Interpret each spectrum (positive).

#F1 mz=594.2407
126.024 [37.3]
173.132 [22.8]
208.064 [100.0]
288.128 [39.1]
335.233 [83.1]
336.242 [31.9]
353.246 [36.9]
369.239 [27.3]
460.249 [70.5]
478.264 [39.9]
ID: Likely formula C26H43NO10S2 ([M+H]+, ion C26H44NO10S2+). Estimated probability 0.72. RT 3.2 min.
Assigned peaks: 173.132 = C13H17+; 208.064 = C7H14NO4S+; 336.242 = C17H38NOS2+; 353.246 = C24H33O2+
Structure candidates for C26H43NO10S2 [M+H]+, most likely first: CC(CCC(=O)NCCS(=O)(=O)O)C1CCC2C3C(=O)CC4CC(OS(=O)(=O)O)CCC4(C)C3CC(O)C12C (in silico), p=0.06; CC(CCC(=O)NCCS(=O)(=O)O)C1CCC2C3C(OS(=O)(=O)O)CC4CC(=O)CCC4(C)C3CC(O)C12C (in silico), p=0.04; other, p=0.90

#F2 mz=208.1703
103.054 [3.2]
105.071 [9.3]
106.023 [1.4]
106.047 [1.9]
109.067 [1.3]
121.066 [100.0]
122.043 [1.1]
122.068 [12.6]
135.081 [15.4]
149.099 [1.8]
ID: Tentative formulas, best first: C13H22NO+ 0.75. Top candidate: [M+H]+ of C13H21NO. If C13H22NO+: assigned ions: 135.081 C9H11O+, 121.066 C8H9O+, 105.071 C8H9+. RT 3.5 min.

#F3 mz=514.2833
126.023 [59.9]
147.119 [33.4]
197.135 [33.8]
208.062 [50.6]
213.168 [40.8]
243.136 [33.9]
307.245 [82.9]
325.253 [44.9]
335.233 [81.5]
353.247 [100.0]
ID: Tentatively CC(CCC(=O)NCCS(=O)(=O)O)C1CCC2C3C(O)CC4CC(O)CCC4(C)C3CC(=O)C12C or a related isomer (C26H43NO7S, [M+H]+). Likely class: Steroids and steroid derivatives. Estimated probability 0.57. RT 3.6 min.
Assigned peaks: 126.023 = C2H8NO3S+; 147.119 = C8H19S+; 197.135 = C12H21S+; 213.168 = C13H25S+; 243.136 = C16H19O2+; 325.253 = C23H33O+; 353.247 = C24H33O2+
Structure candidates for C26H43NO7S [M+H]+, most likely first: CC(CCC(=O)NCCS(=O)(=O)O)C1CCC2C3C(O)CC4CC(O)CCC4(C)C3CC(=O)C12C, p=0.47; other, p=0.53

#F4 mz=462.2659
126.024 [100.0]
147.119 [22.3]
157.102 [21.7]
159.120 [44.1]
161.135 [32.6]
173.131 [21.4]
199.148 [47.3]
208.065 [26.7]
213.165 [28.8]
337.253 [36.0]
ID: Tentative composition C26H40NO4S+. Estimated probability 0.64. RT 3.7 min.
Assigned peaks: 147.119 = C8H19S+; 157.102 = C12H13+; 159.120 = C9H19S+; 161.135 = C9H21S+; 199.148 = C15H19+; 208.065 = C7H14NO4S+; 213.165 = C16H21+; 337.253 = C24H33O+

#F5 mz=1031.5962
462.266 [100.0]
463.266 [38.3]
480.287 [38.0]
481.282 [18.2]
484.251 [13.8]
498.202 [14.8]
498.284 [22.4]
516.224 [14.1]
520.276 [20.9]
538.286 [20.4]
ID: Tentative composition C52H91N2O14S2+. Estimated probability 0.80. RT 3.8 min.

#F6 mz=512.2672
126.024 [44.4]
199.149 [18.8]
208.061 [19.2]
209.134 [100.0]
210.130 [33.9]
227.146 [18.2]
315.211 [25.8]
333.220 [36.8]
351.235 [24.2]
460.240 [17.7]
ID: Likely formula C26H41NO7S ([M+H]+, ion C26H42NO7S+). Estimated probability 0.71. RT 3.9 min.
Assigned peaks: 199.149 = C15H19+; 208.061 = C10H10NO4+; 209.134 = C16H17+; 210.130 = C12H20NS+; 227.146 = C13H23OS+; 315.211 = C24H27+; 333.220 = C24H29O+; 460.240 = C22H38NO7S+
Structure candidates for C26H41NO7S [M+H]+, most likely first: CC(CCC(=O)NCCS(=O)(=O)O)C1CCC2C3C(O)CC4=CC(=O)CCC4(C)C3CC(O)C12C (in silico), p=0.11; other, p=0.89

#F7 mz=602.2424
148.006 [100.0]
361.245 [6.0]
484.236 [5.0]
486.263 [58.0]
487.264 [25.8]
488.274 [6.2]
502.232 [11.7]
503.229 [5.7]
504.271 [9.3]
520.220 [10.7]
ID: Tentatively taurodeoxycholic acid 3-sulfate, CC(CCC(=O)NCCS(=O)(=O)O)C1CCC2C3CCC4CC(OS(=O)(=O)O)CCC4(C)C3CC(O)C12C or a related isomer (C26H45NO9S2, [M+Na]+). Estimated probability 0.57. RT 4.0 min.
Structure candidates for C26H45NO9S2 [M+Na]+, most likely first: taurodeoxycholic acid 3-sulfate, CC(CCC(=O)NCCS(=O)(=O)O)C1CCC2C3CCC4CC(OS(=O)(=O)O)CCC4(C)C3CC(O)C12C, p=0.14; Taurochenodeoxycholic acid 3-sulfate, CC(CCC(=O)NCCS(=O)(=O)O)C1CCC2C3C(O)CC4CC(OS(=O)(=O)O)CCC4(C)C3CCC12C, p=0.07; Taurochenodeoxycholic acid 7-sulfate, CC(CCC(=O)NCCS(=O)(=O)O)C1CCC2C3C(OS(=O)(=O)O)CC4CC(O)CCC4(C)C3CCC12C, p=0.04; other, p=0.75

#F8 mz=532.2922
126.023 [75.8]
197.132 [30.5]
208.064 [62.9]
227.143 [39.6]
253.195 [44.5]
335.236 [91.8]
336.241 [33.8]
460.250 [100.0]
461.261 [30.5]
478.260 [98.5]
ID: Likely formula C26H45NO8S ([M+H]+, ion C26H46NO8S+). Likely class: Steroids and steroid derivatives. Estimated probability 0.84. RT 4.0 min.
Assigned peaks: 126.023 = C2H8NO3S+; 197.132 = C15H17+; 208.064 = C7H14NO4S+; 227.143 = C16H19O+; 253.195 = C19H25+; 335.236 = C24H31O+
Structure candidates for C26H45NO8S [M+H]+, most likely first: CC(CC(O)C(=O)NCCS(=O)(=O)O)C1CCC2C3C(O)CC4CC(O)CCC4(C)C3CC(O)C12C, p=0.45; CC(CC(O)C(=O)NCCS(=O)(=O)O)C1CC(O)C2C3C(O)CC4CC(O)CCC4(C)C3CCC12C, p=0.07; other, p=0.48

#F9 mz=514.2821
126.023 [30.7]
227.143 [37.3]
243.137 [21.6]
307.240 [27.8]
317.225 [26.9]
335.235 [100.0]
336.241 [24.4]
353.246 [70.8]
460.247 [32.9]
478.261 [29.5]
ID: [M+H]+ of C26H43NO7S; best candidate, uncertain: 7-oxo-taurodeoxycholate, CC(CCC(=O)NCCS(=O)(=O)O)C1CCC2C3C(=O)CC4CC(O)CCC4(C)C3CC(O)C12C. Estimated probability 0.70. RT 4.0 min.
Assigned peaks: 126.023 = C2H8NO3S+; 227.143 = C16H19O+; 243.137 = C16H19O2+; 307.240 = C23H31+; 317.225 = C24H29+; 335.235 = C24H31O+; 353.246 = C24H33O2+; 478.261 = C26H40NO5S+
Structure candidates for C26H43NO7S [M+H]+, most likely first: 7-oxo-taurodeoxycholate, CC(CCC(=O)NCCS(=O)(=O)O)C1CCC2C3C(=O)CC4CC(O)CCC4(C)C3CC(O)C12C, p=0.70; other, p=0.30

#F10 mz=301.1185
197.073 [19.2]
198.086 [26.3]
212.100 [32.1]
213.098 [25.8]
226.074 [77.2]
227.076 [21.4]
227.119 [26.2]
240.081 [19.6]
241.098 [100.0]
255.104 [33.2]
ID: Tentative composition C16H17N2O4+. Estimated probability 0.55. RT 4.1 min.
Assigned peaks: 197.073 = C12H9N2O+; 227.119 = C14H15N2O+; 241.098 = C14H13N2O2+

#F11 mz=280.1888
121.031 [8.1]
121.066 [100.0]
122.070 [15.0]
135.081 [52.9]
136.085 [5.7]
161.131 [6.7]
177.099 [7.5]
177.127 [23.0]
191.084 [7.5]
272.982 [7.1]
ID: Tentative composition C16H26NO3+. Estimated probability 0.77. RT 4.2 min.
Assigned peaks: 121.066 = C8H9O+; 135.081 = C9H11O+; 177.127 = C12H17O+

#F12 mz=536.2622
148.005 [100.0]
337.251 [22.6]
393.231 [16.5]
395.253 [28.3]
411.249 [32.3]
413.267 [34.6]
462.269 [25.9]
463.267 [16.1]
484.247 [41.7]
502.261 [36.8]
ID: Tentatively CC(CCC(=O)NCCS(=O)(=O)O)C1CCC2C3C(O)CC4CC(O)CCC4(C)C3CC(=O)C12C or a related isomer (C26H43NO7S, [M+Na]+). Estimated probability 0.57. RT 4.2 min.
Assigned peaks: 395.253 = C24H36NaO3+; 411.249 = C24H36NaO4+

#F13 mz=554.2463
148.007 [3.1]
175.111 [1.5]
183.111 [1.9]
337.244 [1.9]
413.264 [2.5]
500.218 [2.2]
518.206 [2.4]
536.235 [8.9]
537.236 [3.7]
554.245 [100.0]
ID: Losses from the precursor: H2O to 536.235, 3 H2O to 500.218. RT 4.3 min.

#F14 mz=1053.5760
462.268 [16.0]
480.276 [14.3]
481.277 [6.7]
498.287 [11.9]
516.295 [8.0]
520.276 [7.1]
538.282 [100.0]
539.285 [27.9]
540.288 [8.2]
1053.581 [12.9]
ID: Composition C52H90N2NaO14S2+; not identified further. Some main peaks are unassigned, so the spectrum may be mixed. RT 4.3 min.

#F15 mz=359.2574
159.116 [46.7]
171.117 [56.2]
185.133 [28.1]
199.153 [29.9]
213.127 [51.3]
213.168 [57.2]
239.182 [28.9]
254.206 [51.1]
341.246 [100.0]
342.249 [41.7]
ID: Likely Norcholic acid, CC(CC(=O)O)C1CCC2C3C(O)CC4CC(O)CCC4(C)C3CC(O)C12C (C23H38O5, [M+H-2H2O]+). Estimated probability 0.73. RT 4.6 min.
Assigned peaks: 159.116 = C12H15+; 171.117 = C13H15+; 185.133 = C14H17+; 213.127 = C15H17O+; 341.246 = C23H33O2+
Structure candidates for C23H38O5 [M+H-2H2O]+, most likely first: Norcholic acid, CC(CC(=O)O)C1CCC2C3C(O)CC4CC(O)CCC4(C)C3CC(O)C12C, p=0.73; Noravicholic acid, CC(CC(=O)O)C1C(O)CC2C3C(O)CC4CC(O)CCC4(C)C3CCC21C, p=0.05; other, p=0.22

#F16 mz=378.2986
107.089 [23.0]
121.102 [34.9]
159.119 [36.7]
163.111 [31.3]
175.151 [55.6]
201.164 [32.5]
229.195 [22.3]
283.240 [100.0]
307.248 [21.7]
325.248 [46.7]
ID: Tentative composition C23H40NO3+. This scan alone may not settle the call. RT 4.7 min.

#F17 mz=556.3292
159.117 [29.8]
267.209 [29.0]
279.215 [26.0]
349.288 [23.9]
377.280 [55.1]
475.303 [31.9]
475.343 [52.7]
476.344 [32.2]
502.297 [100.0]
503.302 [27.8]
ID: Tentative composition C29H50NO7S+. Estimated probability 0.57. RT 4.8 min.
Assigned peaks: 159.117 = C12H15+; 267.209 = C20H27+; 349.288 = C26H37+; 475.303 = C28H43O6+; 475.343 = C29H47O5+; 502.297 = C29H44NO4S+

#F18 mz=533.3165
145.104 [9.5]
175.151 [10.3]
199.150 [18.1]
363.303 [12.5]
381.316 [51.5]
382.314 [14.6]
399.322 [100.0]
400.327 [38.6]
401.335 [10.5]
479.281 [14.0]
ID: Composition C27H49O8S+; not identified further. This scan alone may not settle the call. Some main peaks are unassigned, so the spectrum may be mixed. RT 4.8 min.

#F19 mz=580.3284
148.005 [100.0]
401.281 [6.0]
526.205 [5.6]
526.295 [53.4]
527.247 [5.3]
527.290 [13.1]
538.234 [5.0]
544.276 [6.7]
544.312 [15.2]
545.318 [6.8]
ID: Tentatively CC(CCCC(C)C1CCC2C3C(O)CC4CC(O)CCC4(C)C3CC(O)C12C)C(=O)NCCS(=O)(=O)O or a related isomer (C29H51NO7S, [M+Na]+). Estimated probability 0.51. RT 4.9 min.
Assigned peaks: 148.005 = C2H7NNaO3S+
Structure candidates for C29H51NO7S [M+Na]+, most likely first: CC(CCCC(C)C1CCC2C3C(O)CC4CC(O)CCC4(C)C3CC(O)C12C)C(=O)NCCS(=O)(=O)O, p=0.10; CC(CCCC(C)C1CCC2C3C(O)CC4CC(O)CC(O)C4(C)C3CCC12C)C(=O)NCCS(=O)(=O)O, p=0.04; other, p=0.86

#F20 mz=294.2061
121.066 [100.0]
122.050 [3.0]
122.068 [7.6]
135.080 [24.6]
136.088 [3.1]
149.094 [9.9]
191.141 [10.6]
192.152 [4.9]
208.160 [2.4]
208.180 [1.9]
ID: Tentative composition C17H28NO3+. Another ion of the same compound would help confirm this. Estimated probability 0.76. RT 5.0 min.
Assigned peaks: 121.066 = C8H9O+; 135.080 = C9H11O+

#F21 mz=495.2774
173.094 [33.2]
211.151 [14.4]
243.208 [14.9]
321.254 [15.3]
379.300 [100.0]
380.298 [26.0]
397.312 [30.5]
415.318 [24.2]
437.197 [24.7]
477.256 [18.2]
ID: Likely formula C27H46O8S ([M+H-2H2O]+, ion C27H43O6S+). This scan alone may not settle the call. Estimated probability 0.75. RT 5.4 min.
Assigned peaks: 211.151 = C13H23S+; 379.300 = C24H43OS+; 397.312 = C27H41O2+; 415.318 = C27H43O3+; 437.197 = C23H33O6S+

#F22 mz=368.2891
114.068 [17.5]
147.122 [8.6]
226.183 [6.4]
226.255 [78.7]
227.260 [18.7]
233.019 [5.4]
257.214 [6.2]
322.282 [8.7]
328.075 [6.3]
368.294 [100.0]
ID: Tentative formulas, best first: C20H38N3O3+ 0.37. Losses from the precursor: CH2O2 to 322.282. RT 5.6 min.

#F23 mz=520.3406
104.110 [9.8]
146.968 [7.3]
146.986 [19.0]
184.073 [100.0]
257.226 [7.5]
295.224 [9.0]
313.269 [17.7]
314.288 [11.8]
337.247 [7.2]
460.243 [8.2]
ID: Likely formula C26H50NO7P ([M+H]+, ion C26H51NO7P+). Estimated probability 0.88. RT 5.8 min.
Assigned peaks: 184.073 = C5H15NO4P+; 257.226 = C19H29+

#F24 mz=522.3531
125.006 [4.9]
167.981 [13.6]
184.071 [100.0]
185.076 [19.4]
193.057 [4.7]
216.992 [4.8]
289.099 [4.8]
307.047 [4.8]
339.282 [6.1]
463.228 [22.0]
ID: Composition C26H53NO7P+; not identified further. RT 6.0 min.

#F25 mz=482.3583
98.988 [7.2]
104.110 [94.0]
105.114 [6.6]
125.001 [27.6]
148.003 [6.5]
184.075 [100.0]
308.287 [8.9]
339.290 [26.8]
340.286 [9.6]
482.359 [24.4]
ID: Composition C24H53NO6P+; not identified further. RT 6.0 min.

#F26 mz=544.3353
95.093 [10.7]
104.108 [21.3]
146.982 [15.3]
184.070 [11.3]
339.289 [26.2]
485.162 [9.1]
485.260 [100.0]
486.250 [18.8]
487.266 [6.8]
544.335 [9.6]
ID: Tentative composition C26H52NNaO7P+. This scan alone may not settle the call. RT 6.0 min.

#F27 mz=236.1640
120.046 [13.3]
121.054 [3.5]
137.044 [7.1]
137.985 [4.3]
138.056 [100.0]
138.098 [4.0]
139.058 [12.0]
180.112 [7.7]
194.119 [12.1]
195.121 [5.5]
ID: Likely formula C14H21NO2 ([M+H]+, ion C14H22NO2+). Estimated probability 0.78. RT 6.1 min.
Assigned peaks: 138.056 = C7H8NO2+; 194.119 = C11H16NO2+
Structure candidates for C14H21NO2 [M+H]+, most likely first: heptyl 3-aminobenzoate, CCCCCCCOC(=O)c1cccc(N)c1, p=0.11; heptyl 4-aminobenzoate, CCCCCCCOC(=O)c1ccc(N)cc1, p=0.09; heptyl N-phenylcarbamate, CCCCCCCOC(=O)Nc1ccccc1, p=0.06; other, p=0.74

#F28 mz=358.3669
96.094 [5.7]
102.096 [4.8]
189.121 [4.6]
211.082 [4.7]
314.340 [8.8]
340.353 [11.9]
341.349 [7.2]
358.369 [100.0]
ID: Tentative composition C22H48NO2+. This scan alone may not settle the call. RT 6.1 min.

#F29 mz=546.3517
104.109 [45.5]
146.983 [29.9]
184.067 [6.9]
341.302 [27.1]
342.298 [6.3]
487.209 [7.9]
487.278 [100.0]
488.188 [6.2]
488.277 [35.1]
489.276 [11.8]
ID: Tentatively the lipid LPC 18:0 (C26H54NO7P, [M+Na]+). Estimated probability 0.52. RT 6.4 min.
Assigned peaks: 342.298 = C20H40NO3+; 487.278 = C23H45NaO7P+; 488.277 = C22H44NNaO7P+

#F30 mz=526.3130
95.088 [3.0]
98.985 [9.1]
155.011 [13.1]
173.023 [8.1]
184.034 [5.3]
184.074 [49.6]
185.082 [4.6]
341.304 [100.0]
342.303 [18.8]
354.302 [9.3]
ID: Tentatively the lipid LPS 18:0 (C24H48NO9P, [M+H]+). Estimated probability 0.57. RT 6.5 min.
Assigned peaks: 98.985 = H4O4P+; 155.011 = C3H8O5P+; 185.082 = C9H13O4+; 341.304 = C21H41O3+; 342.303 = C20H40NO3+; 354.302 = C21H40NO3+

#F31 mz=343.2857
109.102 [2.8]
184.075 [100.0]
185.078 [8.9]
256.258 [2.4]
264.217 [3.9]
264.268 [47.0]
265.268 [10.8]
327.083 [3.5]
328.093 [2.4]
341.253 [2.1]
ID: Tentative formulas, best first: C21H35N4+ 0.14. RT 6.5 min.

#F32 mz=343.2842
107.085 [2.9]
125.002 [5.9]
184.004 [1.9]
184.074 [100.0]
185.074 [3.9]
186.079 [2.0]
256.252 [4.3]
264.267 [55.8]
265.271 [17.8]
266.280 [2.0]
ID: Tentative formulas, best first: C21H35N4+ 0.10. RT 7.1 min.

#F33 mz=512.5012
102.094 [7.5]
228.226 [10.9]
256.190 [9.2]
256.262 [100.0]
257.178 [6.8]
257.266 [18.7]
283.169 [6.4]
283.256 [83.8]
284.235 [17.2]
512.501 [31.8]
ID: Composition C32H66NO3+; not identified further. This scan alone may not settle the call. Estimated probability 0.97. RT 7.5 min.
Assigned peaks: 256.262 = C16H34NO+; 512.501 = C32H66NO3+ precursor

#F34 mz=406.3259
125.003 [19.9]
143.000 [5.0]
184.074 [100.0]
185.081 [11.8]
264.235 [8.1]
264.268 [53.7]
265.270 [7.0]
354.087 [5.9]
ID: Tentative formulas, best first: C20H44N3O5+ 0.26. RT 7.7 min.

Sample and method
Source given for the study: animalia
Acquired on: maXis
Preparation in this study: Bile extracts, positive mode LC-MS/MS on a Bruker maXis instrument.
Method: positive mode LC-MS/MS, maXis
Material: bile
Project: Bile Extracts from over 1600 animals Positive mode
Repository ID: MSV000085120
